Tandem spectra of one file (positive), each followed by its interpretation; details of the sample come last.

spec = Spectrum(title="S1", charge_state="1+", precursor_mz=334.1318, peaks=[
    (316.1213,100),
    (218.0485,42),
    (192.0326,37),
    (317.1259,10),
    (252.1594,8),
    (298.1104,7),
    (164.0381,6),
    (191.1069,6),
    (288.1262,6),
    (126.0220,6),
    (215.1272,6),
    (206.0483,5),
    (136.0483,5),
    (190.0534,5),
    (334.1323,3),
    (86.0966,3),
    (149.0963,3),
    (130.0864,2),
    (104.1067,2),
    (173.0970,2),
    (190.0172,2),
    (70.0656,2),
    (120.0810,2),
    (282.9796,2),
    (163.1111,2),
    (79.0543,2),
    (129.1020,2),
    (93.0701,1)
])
Losses from the precursor: H2O to 316.1213. Candidate ion formulas, none certain: C14H24NO6S+, score 0.85. The first would be C14H23NO6S as [M+H]+. If C14H24NO6S+: assigned ions: 316.1213 C14H22NO5S+, 252.1594 C14H22NO3+, 218.0485 C8H12NO4S+, 192.0326 C6H10NO4S+. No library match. Observed at 2.8 min.

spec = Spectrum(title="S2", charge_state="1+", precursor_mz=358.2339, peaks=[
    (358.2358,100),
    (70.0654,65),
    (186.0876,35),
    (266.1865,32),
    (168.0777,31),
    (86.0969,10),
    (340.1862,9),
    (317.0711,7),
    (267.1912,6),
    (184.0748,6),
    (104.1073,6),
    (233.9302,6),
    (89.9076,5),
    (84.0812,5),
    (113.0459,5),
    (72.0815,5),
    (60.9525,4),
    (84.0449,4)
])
Candidate ion formulas, none certain: C17H32N3O5+, score 0.61. The first would be C17H31N3O5 as [M+H]+. If C17H32N3O5+: main product ions: 266.1865 C14H24N3O2+, 186.0876 C7H12N3O3+, 168.0777 C7H10N3O2+, 104.1073 C5H14NO+, 86.0969 C5H12N+, 70.0654 C4H8N+. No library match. Observed at 2.8 min.

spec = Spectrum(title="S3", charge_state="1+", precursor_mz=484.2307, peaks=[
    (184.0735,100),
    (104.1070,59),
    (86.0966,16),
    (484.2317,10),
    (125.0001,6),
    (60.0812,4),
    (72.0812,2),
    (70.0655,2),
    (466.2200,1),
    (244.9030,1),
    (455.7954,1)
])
Peaks explained: 184.0735 C5H15NO4P+, 104.1070 C5H14NO+, 86.0966 C5H12N+. Likely formula C20H38NO10P ([M+H]+, ion C20H39NO10P+). Estimated probability 0.97. Observed at 2.8 min.
Structure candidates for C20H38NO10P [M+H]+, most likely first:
- CCCCCC(=O)OCC(COP(=O)([O-])OCC[N+](C)(C)C)OC(=O)CCCCC(=O)O (in silico): 0.04
- CCCCCCC(=O)OCC(COP(=O)([O-])OCC[N+](C)(C)C)OC(=O)CCCC(=O)O (in silico): 0.04
- CCCCCC(=O)OC(COC(=O)CCCCC(=O)O)COP(=O)([O-])OCC[N+](C)(C)C (in silico): 0.03
- none of these: 0.89
